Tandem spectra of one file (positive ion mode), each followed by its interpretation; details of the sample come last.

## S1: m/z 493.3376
> 50 %: m/z 227.2012 [C14H27O2+]
10–50 %: m/z 228.2035
≤ 10 %: m/z 255.2313 [C16H31O2+]
Call: Ion formula probably C25H49O9+. (p = 0.89). Retention 331 s.

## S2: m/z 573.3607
> 50 %: m/z 573.3603 [C28H54NaO10+ precursor]
10–50 %: m/z 227.2013 [C14H27O2+]
≤ 10 %: m/z 87.0431 [C4H7O2+] 89.0594 [C4H9O2+] 107.0683 121.1007 [C9H13+] 123.1171 [C9H15+] 133.0850 [C6H13O3+] 147.1195 173.1345 203.1808 215.1291 [C11H19O4+] 228.2099 255.2330 [C16H31O2+] 259.2430 [C19H31+] 331.2629 [C20H36NaO2+] 373.1810 [C16H30NaO8+] 391.2760 553.3944 570.3395 570.8450 571.3594
Call: Ion C28H54NaO10+, likely [M+Na]+ of C28H54O10; structure open. This scan alone may not settle the call. (p = 0.84). Retention 332 s.
Structure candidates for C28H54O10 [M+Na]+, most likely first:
CCCCCCCCCCCCCC(=O)OCCOCCOCCOCCOCCOCCOCC(=O)O (in silico) (18%)
other (82%)

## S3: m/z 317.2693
> 50 %: m/z 255.2318 [C16H31O2+ (C2H6O2 lost)]
10–50 %: m/z 81.0707 [C6H9+] 83.0848 [C6H11+] 95.0854 [C7H11+] 211.2030 256.2353 298.3159
≤ 10 %: m/z 96.0905 97.1017 [C7H13+] 109.1005 [C8H13+] 111.1144 123.1166 [C9H15+ (C9H22O4 lost)] 151.1485 177.0937 197.1379 217.1507
Call: Likely 2-(2-hydroxyethoxy)ethyl tetradecanoate, CCCCCCCCCCCCCC(=O)OCCOCCO or a close isomer (C18H36O4, [M+H]+). Class: Fatty Acyls. (p = 0.71). Retention 354 s.
Structure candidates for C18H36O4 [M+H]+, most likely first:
2-(2-hydroxyethoxy)ethyl tetradecanoate, CCCCCCCCCCCCCC(=O)OCCOCCO (71%)
other (29%)

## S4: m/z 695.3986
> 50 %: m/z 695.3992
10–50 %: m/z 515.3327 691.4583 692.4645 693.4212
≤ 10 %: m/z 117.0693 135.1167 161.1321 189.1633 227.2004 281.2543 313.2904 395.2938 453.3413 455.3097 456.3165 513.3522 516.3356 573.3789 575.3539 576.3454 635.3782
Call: Mass differences fit C2H4O2 to 635.3782, C6H12O6 to 515.3327. Fragments with one fitting formula: 161.1321 C12H17+, 135.1167 C10H15+, 117.0693 C9H9+. Retention 357 s.

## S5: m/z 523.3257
> 50 %: m/z 523.3250 [C27H48NaO8+ precursor]
10–50 %: m/z 463.3001 [C25H44NaO6+ (C2H4O2 lost)] 521.3438
≤ 10 %: m/z 81.0696 [C6H9+] 89.0590 93.0715 95.0868 97.1026 101.0608 [C5H9O2+] 107.0832 109.1020 [C8H13+] 121.0992 123.1150 149.1336 [C11H17+] 191.1810 227.2010 [C14H27O2+] 269.2489 [C17H33O2+] 283.2648 [C18H35O2+] 287.2751 [C21H35+] 403.2794 [C23H40NaO4+ (C4H8O4 lost)] 404.2841 464.3103
Call: Ion formula probably C27H48NaO8+. This scan alone may not settle the call. (p = 0.70). Retention 360 s.
Structure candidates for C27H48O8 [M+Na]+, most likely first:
2,3-diacetyloxypropyl 12-acetyloxyoctadecanoate, CCCCCCC(CCCCCCCCCCC(=O)OCC(COC(C)=O)OC(C)=O)OC(C)=O (24%)
other (76%)

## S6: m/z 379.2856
> 50 %: m/z 95.0491 [C6H7O+] 113.0602 [C6H9O2+] 301.2538 [C21H33O+ (C2H6O3 lost)]
10–50 %: m/z 79.0540 [C6H7+] 81.0333 [C5H5O+] 81.0697 [C6H9+] 87.0441 [C4H7O2+] 93.0698 [C7H9+] 95.0856 [C7H11+] 107.0492 [C7H7O+] 109.1011 [C8H13+] 121.1016 [C9H13+] 133.1013 [C10H13+] 135.1167 [C10H15+] 163.1512 205.1586 [C14H21O+ (C9H18O3 lost)] 219.2111 [C16H27+ (C7H12O4 lost)] 223.1695 [C14H23O2+ (C9H16O2 lost)] 302.2557 319.2628 [C21H35O2+ (C2H4O2 lost)]
≤ 10 %: m/z 137.1331 [C10H17+] 245.2279 [C18H29+ (C5H10O4 lost)]
Call: [M+H]+ of C23H38O4; a weak lead is Persenone A, CCCCCC=CCC=CCCCCCC=CC(=O)CC(O)COC(C)=O or something close to it. (p = 0.52). Retention 360 s.
Structure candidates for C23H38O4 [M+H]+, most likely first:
Persenone A, CCCCCC=CCC=CCCCCCC=CC(=O)CC(O)COC(C)=O (52%)
other (48%)

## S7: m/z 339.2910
> 50 %: m/z 81.0694 [C6H9+] 95.0863 [C7H11+] 97.1010 [C7H13+] 109.1013 [C8H13+]
10–50 %: m/z 79.0568 82.0732 83.0849 [C6H11+] 93.0705 [C7H9+] 96.0874 121.1003 [C9H13+] 123.1157 135.1170 [C10H15+] 137.1338 149.1307 164.1546 175.1083 191.1806 [C14H23+ (C7H16O3 lost)] 261.2582 [C19H33+ (C2H6O3 lost)] 337.2605
≤ 10 %: m/z 153.1607 251.0578 321.3057
Call: Ion C21H39O3+, likely [M+H-H2O]+ of C21H40O4; structure open. Class: Glycerolipids. (p = 0.81). Retention 363 s.

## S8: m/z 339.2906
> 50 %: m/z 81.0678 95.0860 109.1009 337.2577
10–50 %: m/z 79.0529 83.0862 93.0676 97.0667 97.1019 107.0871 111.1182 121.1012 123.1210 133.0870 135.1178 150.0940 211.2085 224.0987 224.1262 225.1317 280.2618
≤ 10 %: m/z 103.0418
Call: Ion C21H39O3+, likely [M+H]+ of C21H38O3; structure open. Retention 364 s.

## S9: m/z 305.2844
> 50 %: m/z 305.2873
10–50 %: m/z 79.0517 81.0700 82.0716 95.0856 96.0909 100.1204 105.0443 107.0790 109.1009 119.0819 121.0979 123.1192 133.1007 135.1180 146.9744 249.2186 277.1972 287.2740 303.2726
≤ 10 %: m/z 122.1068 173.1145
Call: Mass differences fit H2O to 287.2740. Fragments with one fitting formula: 133.1007 C10H13+, 109.1009 C8H13+, 105.0443 C6H5N2+, 95.0856 C7H11+, 81.0700 C6H9+. Retention 368 s.

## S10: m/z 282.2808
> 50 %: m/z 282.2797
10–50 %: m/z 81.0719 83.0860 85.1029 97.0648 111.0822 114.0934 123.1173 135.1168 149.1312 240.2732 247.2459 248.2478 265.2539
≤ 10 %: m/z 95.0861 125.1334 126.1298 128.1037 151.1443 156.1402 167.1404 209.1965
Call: Tentatively the lipid FA 18:1 amide (C18H35NO, [M+H]+). Retention 372 s.

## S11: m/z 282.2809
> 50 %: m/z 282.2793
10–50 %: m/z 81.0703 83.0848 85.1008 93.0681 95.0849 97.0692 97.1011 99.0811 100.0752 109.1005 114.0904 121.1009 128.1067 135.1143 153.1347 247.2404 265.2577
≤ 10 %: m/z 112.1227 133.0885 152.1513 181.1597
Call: Composition C18H36NO+; not identified further. Retention 373 s.

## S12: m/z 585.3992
> 50 %: m/z 585.3990 [C30H58NaO9+ precursor]
≤ 10 %: m/z 171.1386 [C10H19O2+] 199.1721 200.1761 283.2650 [C18H35O2+] 284.2696 441.2865 583.3810
Call: Ion C30H58NaO9+, likely [M+Na]+ of C30H58O9; structure open. (p = 0.74). Retention 399 s.
Structure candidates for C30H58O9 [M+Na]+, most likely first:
CCCCCCCCCC(=O)OCCOCCOCCOCCOCCOCCOC(=O)CCCCCCC (38%)
CCCCCCCCCC(=O)OCCOCCOCCOCCOCCOCCOC(=O)C(CC)CCCC (18%)
CCCCCCCCCC(=O)OCC(CO)(COCC(CO)(CO)CO)COC(=O)CCCCCCCCC (6%)
other (38%)

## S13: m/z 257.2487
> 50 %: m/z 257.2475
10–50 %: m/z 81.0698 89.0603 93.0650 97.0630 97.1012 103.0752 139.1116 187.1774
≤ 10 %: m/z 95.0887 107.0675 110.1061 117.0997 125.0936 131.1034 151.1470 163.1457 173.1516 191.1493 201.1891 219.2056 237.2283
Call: Ion C16H33O2+, likely [M+H]+ of C16H32O2; structure open. Retention 401 s.

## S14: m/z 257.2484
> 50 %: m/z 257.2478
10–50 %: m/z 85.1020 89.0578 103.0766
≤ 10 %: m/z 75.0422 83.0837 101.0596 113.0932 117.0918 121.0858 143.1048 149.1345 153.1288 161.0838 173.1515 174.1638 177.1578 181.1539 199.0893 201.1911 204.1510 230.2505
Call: Ion C16H33O2+, likely [M+H]+ of C16H32O2; structure open. Retention 403 s.

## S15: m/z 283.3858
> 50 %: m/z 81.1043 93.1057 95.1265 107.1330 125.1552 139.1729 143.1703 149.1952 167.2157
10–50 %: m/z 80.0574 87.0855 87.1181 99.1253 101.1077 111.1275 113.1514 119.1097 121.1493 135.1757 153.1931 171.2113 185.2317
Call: No confident match or formula. Retention 409 s.

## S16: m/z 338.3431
> 50 %: m/z 338.3429 [C22H44NO+ precursor]
10–50 %: m/z 83.0857 [C6H11+] 95.0860 [C7H11+] 97.1010 [C7H13+] 303.3062 [C22H39+ (H2O + NH3 lost)] 321.3166 [C22H41O+ (NH3 lost)]
≤ 10 %: m/z 86.0597 [C4H8NO+] 93.0704 [C7H9+] 100.0763 [C5H10NO+] 107.0855 [C8H11+] 111.1174 [C8H15+] 114.0906 [C6H12NO+] 123.1172 [C9H15+] 128.1081 135.1182 149.1320 [C11H17+ (C11H27NO lost)] 156.1385 [C9H18NO+ (C13H26 lost)] 163.1486 [C12H19+ (C10H25NO lost)] 184.1699 [C11H22NO+ (C11H22 lost)] 198.1886 254.2490 [C16H32NO+ (C6H12 lost)] 322.3208
Call: Ion C22H44NO+, likely [M+H]+ of C22H43NO; structure open. Class: Fatty Acyls. (p = 0.96). Retention 456 s.

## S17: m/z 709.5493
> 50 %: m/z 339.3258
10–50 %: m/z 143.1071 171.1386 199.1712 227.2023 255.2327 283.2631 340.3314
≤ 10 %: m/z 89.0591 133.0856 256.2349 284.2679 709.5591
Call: Fragments with one fitting formula: 171.1386 C10H19O2+, 143.1071 C8H15O2+. Retention 464 s.

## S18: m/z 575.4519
> 50 %: m/z 199.1698 [C12H23O2+] 227.2011 [C14H27O2+]
10–50 %: m/z 171.1378 [C10H19O2+] 228.2054 255.2325 [C16H31O2+]
≤ 10 %: m/z 200.1735 339.3262 [C22H43O2+]
Call: Likely CCCCCCCCCCCC(=O)OCCOCCOCCOCCOCCOC(=O)CCCCCCCCC or a close isomer (C32H62O8, [M+H]+). (p = 0.71). Retention 471 s.
Structure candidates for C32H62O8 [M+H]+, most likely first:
CCCCCCCCCCCC(=O)OCCOCCOCCOCCOCCOC(=O)CCCCCCCCC (71%)
other (29%)

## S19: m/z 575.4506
> 50 %: m/z 171.1378 [C10H19O2+] 255.2317 [C16H31O2+]
10–50 %: m/z 199.1702 [C12H23O2+] 227.2005 [C14H27O2+] 256.2348
≤ 10 %: m/z 95.0853 172.1410 200.1737 228.2045
Call: Ion formula probably C32H63O8+. (p = 0.64). Retention 474 s.
Structure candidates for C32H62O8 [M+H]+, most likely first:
CCCCCCCCCCCCCC(=O)OCCOCCOCCOCCOCCOC(=O)CCCCCCC (in silico) (16%)
other (84%)

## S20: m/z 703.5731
> 50 %: m/z 227.2017 [C14H27O2+] 255.2331 [C16H31O2+] 283.2643 [C18H35O2+]
10–50 %: m/z 228.2049 256.2362 284.2677
Call: Likely CCCCCCCCCCCCCCCC(=O)OCCOCCOCCOCCOCCOCCOC(=O)CCCCCCCCCCC or a close isomer (C40H78O9, [M+H]+). (p = 0.72). Retention 551 s.

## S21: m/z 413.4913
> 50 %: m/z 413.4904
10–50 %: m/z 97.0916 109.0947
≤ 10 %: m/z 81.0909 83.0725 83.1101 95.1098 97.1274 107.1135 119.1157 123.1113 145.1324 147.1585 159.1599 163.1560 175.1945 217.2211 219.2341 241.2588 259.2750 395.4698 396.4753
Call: Fragments with one fitting formula: 163.1560 C6H19N4O+, 159.1599 C7H19N4+. Retention 559 s.

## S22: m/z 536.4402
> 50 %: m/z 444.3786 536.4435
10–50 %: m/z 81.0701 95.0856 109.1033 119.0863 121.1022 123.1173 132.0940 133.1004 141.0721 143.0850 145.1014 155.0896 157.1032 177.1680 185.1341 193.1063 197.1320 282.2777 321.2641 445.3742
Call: Fragments with one fitting formula: 145.1014 C11H13+, 143.0850 C11H11+, 133.1004 C10H13+, 123.1173 C9H15+, 121.1022 C9H13+, 119.0863 C9H11+, 95.0856 C7H11+, 81.0701 C6H9+. Retention 596 s.

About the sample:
Organism or sample type: Homo sapiens
Mass spectrometer: maXis
Preparation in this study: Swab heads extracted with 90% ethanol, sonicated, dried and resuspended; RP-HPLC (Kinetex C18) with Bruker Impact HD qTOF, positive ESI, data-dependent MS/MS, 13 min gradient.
Extract: 90% ethanol
Material: feces (swab extract)
Method: RP C18 LC-MS/MS positive, maXis qTOF
Project: AMG 500 antibiotics 09222016
